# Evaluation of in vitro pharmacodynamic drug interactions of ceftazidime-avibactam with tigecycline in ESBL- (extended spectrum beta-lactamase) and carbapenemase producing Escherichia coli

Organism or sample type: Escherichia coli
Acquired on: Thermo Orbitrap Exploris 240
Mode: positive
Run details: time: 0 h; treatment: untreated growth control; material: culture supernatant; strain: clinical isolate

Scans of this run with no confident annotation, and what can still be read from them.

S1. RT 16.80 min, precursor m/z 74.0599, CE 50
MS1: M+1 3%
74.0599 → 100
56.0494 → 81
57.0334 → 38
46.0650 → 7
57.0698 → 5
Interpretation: Likely formula C3H7NO ([M+H]+, ion C3H8NO+). (p = 0.89).
Possible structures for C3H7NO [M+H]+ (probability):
- Aminoacetone, CC(=O)CN 0.39
- Propanamide, CCC(N)=O 0.09
- 2-aminoprop-2-en-1-ol, C=C(N)CO 0.03
- not listed 0.49
Annotated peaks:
- 46.0650: C2H8N+ (CO lost)
- 56.0494: C3H6N+ (H2O lost)
- 57.0334: C3H5O+ (NH3 lost)
- 74.0599: C3H8NO+ (precursor)

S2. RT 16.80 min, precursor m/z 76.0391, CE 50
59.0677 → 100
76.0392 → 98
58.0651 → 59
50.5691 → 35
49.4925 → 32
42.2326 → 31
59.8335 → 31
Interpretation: Tentative composition C2H6NO2+. Some main peaks are unassigned, so the spectrum may be mixed.

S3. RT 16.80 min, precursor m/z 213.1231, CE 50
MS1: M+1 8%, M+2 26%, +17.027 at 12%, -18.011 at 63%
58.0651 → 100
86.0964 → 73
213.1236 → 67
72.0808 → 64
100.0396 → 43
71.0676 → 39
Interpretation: Ion formula C10H17N2O3+; adduct and structure open. A better scan would help confirm this. (p = 0.97).
Annotated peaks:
- 58.0651: C3H8N+
- 72.0808: C4H10N+
- 86.0964: C5H12N+
- 100.0396: C4H6NO2+
- 213.1236: C10H17N2O3+ (precursor)

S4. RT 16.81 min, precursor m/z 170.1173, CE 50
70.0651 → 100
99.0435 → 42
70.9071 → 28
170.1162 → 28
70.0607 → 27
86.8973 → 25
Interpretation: Likely formula C9H15NO2 ([M+H]+, ion C9H16NO2+). (p = 0.78) The spectrum may be mixed.
Annotated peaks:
- 70.0651: C4H8N+
- 99.0435: C5H7O2+ (C4H9N lost)
- 170.1162: C9H16NO2+ (precursor)

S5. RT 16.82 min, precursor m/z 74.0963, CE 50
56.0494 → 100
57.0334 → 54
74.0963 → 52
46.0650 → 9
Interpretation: Tentative composition C4H12N+. The spectrum may be mixed.

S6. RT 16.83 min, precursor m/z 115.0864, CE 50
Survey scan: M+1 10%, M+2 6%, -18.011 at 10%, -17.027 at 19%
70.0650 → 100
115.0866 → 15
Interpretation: Ion formula C5H11N2O+; adduct and structure open. (p = 1.00).
Possible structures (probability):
- Ornithine, NCCCC(N)C(=O)O as [M+H-H2O]+ 0.30
- prolinamide, NC(=O)C1CCCN1 as [M+H]+ 0.09
- 3-aminopiperidin-2-one, NC1CCCNC1=O as [M+H]+ 0.04
- not listed 0.57
Annotated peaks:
- 70.0650: C4H8N+ (CH3NO lost)
- 115.0866: C5H11N2O+ (precursor)

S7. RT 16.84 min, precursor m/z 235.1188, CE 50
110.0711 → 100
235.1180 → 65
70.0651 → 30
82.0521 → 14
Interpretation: [M+H]+ of C11H14N4O2, probably Cyclo(his-pro), O=C1C(Cc2cnc[nH]2)N=C(O)C2CCCN12. (p = 0.85).
Possible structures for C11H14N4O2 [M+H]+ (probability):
- Cyclo(his-pro), O=C1C(Cc2cnc[nH]2)N=C(O)C2CCCN12 0.85
- not listed 0.15
Annotated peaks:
- 70.0651: C4H8N+ pyrrolinium (proline/pyrrolidine immonium)
- 110.0711: C5H8N3+ histidine immonium
- 235.1180: C11H15N4O2+ (precursor)

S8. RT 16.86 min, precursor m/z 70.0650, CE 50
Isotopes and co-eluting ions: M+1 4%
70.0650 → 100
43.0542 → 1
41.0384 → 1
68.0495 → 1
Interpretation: Ion formula C4H8N+; adduct and structure open. (p = 0.99).
Annotated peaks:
- 41.0384: C3H5+ (CH3N lost)
- 43.0542: C3H7+ (HCN lost)
- 70.0650: C4H8N+ (precursor)
